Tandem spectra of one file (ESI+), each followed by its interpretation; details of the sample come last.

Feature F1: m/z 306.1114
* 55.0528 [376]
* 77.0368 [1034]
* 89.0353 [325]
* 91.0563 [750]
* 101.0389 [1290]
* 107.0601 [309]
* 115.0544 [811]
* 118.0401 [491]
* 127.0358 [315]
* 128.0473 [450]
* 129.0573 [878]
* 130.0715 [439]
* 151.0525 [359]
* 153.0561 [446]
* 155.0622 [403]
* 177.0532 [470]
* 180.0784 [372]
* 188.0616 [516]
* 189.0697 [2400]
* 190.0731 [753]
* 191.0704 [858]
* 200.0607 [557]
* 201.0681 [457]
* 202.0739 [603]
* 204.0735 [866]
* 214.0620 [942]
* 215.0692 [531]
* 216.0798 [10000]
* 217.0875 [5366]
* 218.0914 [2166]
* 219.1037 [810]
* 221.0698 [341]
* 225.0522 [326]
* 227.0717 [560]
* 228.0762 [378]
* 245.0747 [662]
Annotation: Ion C19H16NO3+, likely [M+H]+ of C19H15NO3; structure open. This scan alone may not settle the call. RT 94 s.
Peak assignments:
77.0368 = C6H5+
101.0389 = C8H5+
115.0544 = C9H7+ loss of C10H9NO3
177.0532 = C10H9O3+ loss of C9H7N
189.0697 = C15H9+ loss of C4H7NO3
191.0704 = C11H11O3+ loss of C8H5N
201.0681 = C16H9+ loss of C3H7NO3
215.0692 = C13H11O3+ loss of C6H5N
216.0798 = C16H10N+ loss of C3H6O3

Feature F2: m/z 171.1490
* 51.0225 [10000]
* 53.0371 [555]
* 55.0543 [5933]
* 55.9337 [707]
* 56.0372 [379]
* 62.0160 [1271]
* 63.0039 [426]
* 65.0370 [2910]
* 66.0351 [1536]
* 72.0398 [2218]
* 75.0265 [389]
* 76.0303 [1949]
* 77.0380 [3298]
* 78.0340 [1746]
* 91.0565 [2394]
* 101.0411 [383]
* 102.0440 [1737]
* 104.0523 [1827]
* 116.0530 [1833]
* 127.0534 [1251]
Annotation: Ion C9H19N2O+, likely [M+H]+ of C9H18N2O; structure open. This scan alone may not settle the call. RT 95 s.
Peak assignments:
51.0225 = C4H3+ loss of C5H16N2O
53.0371 = C4H5+ loss of C5H14N2O
55.0543 = C4H7+ loss of C5H12N2O
65.0370 = C5H5+ loss of C4H14N2O
66.0351 = C4H4N+ loss of C5H15NO
77.0380 = C6H5+ loss of C3H14N2O
78.0340 = C5H4N+ loss of C4H15NO

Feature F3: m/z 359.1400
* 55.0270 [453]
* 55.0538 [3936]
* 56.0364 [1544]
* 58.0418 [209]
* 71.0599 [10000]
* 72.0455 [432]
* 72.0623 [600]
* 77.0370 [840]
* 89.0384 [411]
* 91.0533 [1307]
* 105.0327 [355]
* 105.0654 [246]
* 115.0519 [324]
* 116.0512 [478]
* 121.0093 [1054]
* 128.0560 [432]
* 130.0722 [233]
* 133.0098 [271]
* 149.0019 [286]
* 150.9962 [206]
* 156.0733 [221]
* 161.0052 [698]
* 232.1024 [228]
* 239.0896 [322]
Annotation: Ion formula probably C19H23N2O3S+. RT 96 s.
Peak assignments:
55.0538 = C4H7+
71.0599 = C3H7N2+
72.0455 = C3H6NO+
77.0370 = C6H5+
89.0384 = C7H5+
91.0533 = C7H7+
116.0512 = C5H10NS+
121.0093 = C7H5S+
161.0052 = C9H5OS+ loss of C10H18N2O2

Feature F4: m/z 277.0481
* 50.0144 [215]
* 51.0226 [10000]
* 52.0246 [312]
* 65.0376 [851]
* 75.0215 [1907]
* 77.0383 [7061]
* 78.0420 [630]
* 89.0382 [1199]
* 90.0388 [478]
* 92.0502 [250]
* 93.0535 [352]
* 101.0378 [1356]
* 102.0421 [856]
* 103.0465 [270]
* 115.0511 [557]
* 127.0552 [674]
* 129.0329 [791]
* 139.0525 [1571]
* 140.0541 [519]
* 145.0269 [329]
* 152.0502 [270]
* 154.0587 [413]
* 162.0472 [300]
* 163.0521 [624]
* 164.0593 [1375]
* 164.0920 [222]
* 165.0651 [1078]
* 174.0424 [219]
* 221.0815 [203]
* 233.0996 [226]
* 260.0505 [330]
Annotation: Formula candidates: C9H13N2O6S+, score 0.32. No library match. RT 98 s.

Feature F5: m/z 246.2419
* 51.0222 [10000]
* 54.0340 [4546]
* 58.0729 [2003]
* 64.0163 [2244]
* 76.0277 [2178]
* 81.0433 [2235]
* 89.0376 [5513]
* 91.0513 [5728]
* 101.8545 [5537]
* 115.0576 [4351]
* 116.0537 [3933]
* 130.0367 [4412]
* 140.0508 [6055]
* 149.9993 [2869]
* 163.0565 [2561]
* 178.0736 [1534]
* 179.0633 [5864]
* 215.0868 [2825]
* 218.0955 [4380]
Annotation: Ion formula probably C14H32NO2+. This scan alone may not settle the call. Some main peaks are unassigned, so the spectrum may be mixed. RT 99 s.

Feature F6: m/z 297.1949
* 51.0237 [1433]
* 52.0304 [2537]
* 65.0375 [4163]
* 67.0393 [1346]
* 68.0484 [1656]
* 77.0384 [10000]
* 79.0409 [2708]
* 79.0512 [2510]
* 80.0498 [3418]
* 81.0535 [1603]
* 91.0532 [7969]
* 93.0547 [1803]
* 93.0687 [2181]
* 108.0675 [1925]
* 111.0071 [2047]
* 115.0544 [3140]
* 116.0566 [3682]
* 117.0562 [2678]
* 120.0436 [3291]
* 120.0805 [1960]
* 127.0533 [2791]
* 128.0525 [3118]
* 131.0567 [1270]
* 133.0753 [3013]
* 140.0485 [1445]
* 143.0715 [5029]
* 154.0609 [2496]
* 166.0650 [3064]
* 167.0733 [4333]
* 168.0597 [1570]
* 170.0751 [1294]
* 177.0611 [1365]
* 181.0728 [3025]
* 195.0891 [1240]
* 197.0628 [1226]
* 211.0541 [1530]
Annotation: Ion C19H25N2O+, likely [M+H]+ of C19H24N2O; structure open. This scan alone may not settle the call. RT 99 s.
Peak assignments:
51.0237 = C4H3+
65.0375 = C5H5+
68.0484 = C4H6N+
77.0384 = C6H5+
80.0498 = C5H6N+
91.0532 = C7H7+
93.0687 = C7H9+
115.0544 = C9H7+ loss of C10H18N2O
120.0436 = C7H6NO+ loss of C12H19N
120.0805 = C8H10N+ loss of C11H15NO
127.0533 = C10H7+ loss of C9H18N2O
133.0753 = C8H9N2+ loss of C11H16O
140.0485 = C10H6N+ loss of C9H19NO
166.0650 = C12H8N+ loss of C7H17NO
195.0891 = C13H11N2+ loss of C6H14O

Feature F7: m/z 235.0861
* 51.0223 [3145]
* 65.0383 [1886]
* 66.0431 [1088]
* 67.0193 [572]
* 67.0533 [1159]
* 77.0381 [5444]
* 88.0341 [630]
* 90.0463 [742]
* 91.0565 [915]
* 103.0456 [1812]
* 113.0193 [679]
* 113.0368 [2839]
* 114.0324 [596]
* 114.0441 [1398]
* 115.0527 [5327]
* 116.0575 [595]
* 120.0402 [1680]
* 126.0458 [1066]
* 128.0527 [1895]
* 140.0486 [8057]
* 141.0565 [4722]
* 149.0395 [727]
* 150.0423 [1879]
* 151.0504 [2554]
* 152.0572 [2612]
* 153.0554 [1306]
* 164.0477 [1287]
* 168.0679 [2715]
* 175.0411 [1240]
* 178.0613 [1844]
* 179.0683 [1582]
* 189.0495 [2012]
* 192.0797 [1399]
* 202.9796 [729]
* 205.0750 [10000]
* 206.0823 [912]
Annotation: Ion C15H11N2O+, likely [M+H]+ of C15H10N2O; structure open. This scan alone may not settle the call. RT 100 s.
Peak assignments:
51.0223 = C4H3+ loss of C11H8N2O
65.0383 = C5H5+ loss of C10H6N2O
77.0381 = C6H5+ loss of C9H6N2O
113.0368 = C9H5+ loss of C6H6N2O
115.0527 = C9H7+ loss of C6H4N2O
140.0486 = C10H6N+ loss of C5H5NO
192.0797 = C14H10N+ loss of HNCO
205.0750 = C14H9N2+ loss of CH2O
Candidates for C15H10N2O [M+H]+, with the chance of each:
0.14 Cc1cc(=O)c2nccc3c4ccccc4n1c23
0.86 none of these

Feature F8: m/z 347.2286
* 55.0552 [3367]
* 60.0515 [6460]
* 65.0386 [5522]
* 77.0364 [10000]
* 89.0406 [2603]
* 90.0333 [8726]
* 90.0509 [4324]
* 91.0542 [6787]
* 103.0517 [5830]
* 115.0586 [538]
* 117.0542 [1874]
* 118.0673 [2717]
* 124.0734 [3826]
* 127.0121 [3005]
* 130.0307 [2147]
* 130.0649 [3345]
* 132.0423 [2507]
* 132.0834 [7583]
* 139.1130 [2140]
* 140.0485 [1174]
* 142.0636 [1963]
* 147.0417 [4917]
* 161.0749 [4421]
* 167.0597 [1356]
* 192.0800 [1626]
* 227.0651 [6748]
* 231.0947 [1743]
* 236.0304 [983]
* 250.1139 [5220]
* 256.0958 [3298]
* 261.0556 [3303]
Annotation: Fragments with one fitting formula: 130.0649 C9H8N+, 117.0542 C5H9O3+, 91.0542 C7H7+, 65.0386 C5H5+, 55.0552 C4H7+. Formula: undetermined. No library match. RT 101 s.

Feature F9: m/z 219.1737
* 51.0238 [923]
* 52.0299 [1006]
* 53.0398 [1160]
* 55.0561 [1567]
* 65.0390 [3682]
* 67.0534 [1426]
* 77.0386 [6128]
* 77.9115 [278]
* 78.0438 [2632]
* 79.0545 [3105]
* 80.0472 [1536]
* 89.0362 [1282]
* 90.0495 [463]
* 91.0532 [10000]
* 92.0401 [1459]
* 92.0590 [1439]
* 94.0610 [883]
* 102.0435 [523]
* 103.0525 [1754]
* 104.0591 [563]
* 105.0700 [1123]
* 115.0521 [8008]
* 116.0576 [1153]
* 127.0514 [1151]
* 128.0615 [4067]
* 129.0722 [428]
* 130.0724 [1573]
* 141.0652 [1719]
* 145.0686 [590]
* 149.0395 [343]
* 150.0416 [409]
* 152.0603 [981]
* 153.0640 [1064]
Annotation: Ion C15H23O+, likely [M+H]+ of C15H22O; structure open. This scan alone may not settle the call. RT 105 s.
Peak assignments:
51.0238 = C4H3+ loss of C11H20O
53.0398 = C4H5+ loss of C11H18O
65.0390 = C5H5+ loss of C10H18O
67.0534 = C5H7+ loss of C10H16O
77.0386 = C6H5+ loss of C9H18O
79.0545 = C6H7+ loss of C9H16O
91.0532 = C7H7+ loss of C8H16O
103.0525 = C8H7+ loss of C7H16O
105.0700 = C8H9+ loss of C7H14O

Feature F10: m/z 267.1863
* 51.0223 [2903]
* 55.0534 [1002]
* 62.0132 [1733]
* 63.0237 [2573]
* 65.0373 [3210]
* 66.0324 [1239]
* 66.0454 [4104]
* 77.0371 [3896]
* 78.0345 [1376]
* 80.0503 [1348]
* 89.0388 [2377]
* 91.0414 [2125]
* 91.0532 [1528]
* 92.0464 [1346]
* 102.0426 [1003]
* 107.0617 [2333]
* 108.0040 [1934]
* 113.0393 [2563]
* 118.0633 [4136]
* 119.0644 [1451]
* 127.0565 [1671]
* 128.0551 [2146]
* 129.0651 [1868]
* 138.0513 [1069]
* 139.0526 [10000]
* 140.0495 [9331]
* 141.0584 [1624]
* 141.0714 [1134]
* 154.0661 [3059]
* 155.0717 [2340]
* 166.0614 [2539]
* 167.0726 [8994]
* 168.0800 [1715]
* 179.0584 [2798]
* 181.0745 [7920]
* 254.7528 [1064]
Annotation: Probably not a sample metabolite as such: calcium adduct ion, CaC14H29NO+. RT 106 s.

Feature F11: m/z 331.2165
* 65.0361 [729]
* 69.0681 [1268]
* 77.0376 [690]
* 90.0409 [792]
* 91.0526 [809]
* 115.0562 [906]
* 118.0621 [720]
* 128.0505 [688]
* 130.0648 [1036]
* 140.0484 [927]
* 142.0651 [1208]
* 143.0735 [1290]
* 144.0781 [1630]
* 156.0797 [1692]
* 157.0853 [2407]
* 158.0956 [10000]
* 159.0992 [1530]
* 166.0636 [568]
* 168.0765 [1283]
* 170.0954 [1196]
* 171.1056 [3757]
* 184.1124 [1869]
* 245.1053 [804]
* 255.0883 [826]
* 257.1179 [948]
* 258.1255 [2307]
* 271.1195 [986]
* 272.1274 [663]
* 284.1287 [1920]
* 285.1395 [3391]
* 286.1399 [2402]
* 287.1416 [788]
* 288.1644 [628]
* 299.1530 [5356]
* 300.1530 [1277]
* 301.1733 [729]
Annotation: [M]+ of C23H27N2; best candidate, uncertain: CN1C(=CC2=[N+](C)c3ccccc3C2(C)C)C(C)(C)c2ccccc21. RT 107 s.

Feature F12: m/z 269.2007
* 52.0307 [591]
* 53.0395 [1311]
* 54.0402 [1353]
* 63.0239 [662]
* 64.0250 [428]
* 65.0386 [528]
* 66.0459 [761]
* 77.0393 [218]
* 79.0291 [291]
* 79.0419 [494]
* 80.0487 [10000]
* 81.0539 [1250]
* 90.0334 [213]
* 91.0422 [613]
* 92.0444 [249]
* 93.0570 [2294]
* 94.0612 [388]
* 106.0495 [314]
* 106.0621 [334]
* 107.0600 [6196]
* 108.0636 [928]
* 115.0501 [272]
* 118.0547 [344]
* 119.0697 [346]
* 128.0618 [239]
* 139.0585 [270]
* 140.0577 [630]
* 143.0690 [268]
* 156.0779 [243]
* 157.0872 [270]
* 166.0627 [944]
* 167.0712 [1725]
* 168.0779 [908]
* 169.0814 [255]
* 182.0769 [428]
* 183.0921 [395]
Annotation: Likely 6PPD, CC(C)CC(C)Nc1ccc(Nc2ccccc2)cc1 (C18H24N2, [M+H]+). Likely class: Organonitrogen compounds. RT 108 s.
Peak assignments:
53.0395 = C4H5+
63.0239 = C5H3+
65.0386 = C5H5+
80.0487 = C5H6N+ loss of C13H19N
107.0600 = C6H7N2+ loss of C12H18
Candidates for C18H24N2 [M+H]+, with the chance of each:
0.87 6PPD, CC(C)CC(C)Nc1ccc(Nc2ccccc2)cc1
0.04 4-N-hexan-2-yl-1-N-phenylbenzene-1,4-diamine, CCCCC(C)Nc1ccc(Nc2ccccc2)cc1
0.09 none of these

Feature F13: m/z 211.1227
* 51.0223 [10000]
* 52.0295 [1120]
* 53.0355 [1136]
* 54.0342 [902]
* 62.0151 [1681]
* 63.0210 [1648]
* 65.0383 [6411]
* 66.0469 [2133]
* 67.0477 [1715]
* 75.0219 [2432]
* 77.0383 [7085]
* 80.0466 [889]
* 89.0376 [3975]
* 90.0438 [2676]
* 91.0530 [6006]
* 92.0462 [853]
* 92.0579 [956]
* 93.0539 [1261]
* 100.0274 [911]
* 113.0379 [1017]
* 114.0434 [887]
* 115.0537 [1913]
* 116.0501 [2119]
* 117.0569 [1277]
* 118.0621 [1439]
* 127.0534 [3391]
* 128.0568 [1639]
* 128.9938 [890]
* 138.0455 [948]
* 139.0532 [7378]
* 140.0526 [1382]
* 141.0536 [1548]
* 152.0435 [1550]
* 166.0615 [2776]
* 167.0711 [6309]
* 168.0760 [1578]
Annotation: Ion C14H15N2+, likely [M+H]+ of C14H14N2; structure open. RT 109 s.
Peak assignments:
51.0223 = C4H3+ loss of C10H12N2
54.0342 = C3H4N+ loss of C11H11N
65.0383 = C5H5+ loss of C9H10N2
77.0383 = C6H5+ loss of C8H10N2
89.0376 = C7H5+ loss of C7H10N2
91.0530 = C7H7+ loss of C7H8N2
113.0379 = C9H5+ loss of C5H10N2
115.0537 = C9H7+ loss of C5H8N2
116.0501 = C8H6N+ loss of C6H9N
127.0534 = C10H7+ loss of C4H8N2
139.0532 = C11H7+ loss of C3H8N2
Candidates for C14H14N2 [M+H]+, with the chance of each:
0.07 N,N-diphenylaziridin-1-amine, c1ccc(N(c2ccccc2)N2CC2)cc1
0.05 2-ethenyl-1,1-diphenylhydrazine, C=CNN(c1ccccc1)c1ccccc1
0.88 none of these

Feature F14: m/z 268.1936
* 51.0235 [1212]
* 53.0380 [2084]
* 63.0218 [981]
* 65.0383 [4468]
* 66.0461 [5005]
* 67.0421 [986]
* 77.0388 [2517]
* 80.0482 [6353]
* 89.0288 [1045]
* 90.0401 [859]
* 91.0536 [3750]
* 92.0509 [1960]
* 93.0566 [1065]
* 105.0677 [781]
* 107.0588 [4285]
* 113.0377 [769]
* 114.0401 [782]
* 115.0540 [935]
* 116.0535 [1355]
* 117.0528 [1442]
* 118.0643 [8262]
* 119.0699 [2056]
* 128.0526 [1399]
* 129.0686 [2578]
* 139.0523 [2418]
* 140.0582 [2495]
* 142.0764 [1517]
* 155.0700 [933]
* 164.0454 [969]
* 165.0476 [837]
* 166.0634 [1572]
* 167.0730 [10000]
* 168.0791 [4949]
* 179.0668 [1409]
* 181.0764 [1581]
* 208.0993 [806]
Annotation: Fragments with one fitting formula: 77.0388 C6H5+, 51.0235 C4H3+. Formula: undetermined. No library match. RT 114 s.

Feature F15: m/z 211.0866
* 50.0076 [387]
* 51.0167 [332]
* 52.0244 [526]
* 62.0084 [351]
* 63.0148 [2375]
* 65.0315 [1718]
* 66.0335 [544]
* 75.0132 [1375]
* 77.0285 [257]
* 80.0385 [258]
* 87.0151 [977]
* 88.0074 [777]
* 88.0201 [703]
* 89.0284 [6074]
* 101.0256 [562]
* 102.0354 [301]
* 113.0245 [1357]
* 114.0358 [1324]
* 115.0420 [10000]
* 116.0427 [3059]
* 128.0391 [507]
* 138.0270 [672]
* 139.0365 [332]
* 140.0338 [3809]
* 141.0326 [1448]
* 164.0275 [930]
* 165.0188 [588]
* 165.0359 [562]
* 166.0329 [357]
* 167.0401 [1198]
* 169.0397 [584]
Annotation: Ion formula probably C13H11N2O+. This scan alone may not settle the call. Some main peaks are unassigned, so the spectrum may be mixed. RT 115 s.

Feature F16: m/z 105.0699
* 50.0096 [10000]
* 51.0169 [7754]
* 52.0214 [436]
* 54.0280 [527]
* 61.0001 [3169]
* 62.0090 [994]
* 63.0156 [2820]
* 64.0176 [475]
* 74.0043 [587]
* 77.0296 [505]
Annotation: The ion is C8H9+. Some main peaks are unassigned, so the spectrum may be mixed. RT 116 s.

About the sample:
Species: Antarctic bacteria
Acquired on: Agilent QTOF
Medium: ISP2
Dataset: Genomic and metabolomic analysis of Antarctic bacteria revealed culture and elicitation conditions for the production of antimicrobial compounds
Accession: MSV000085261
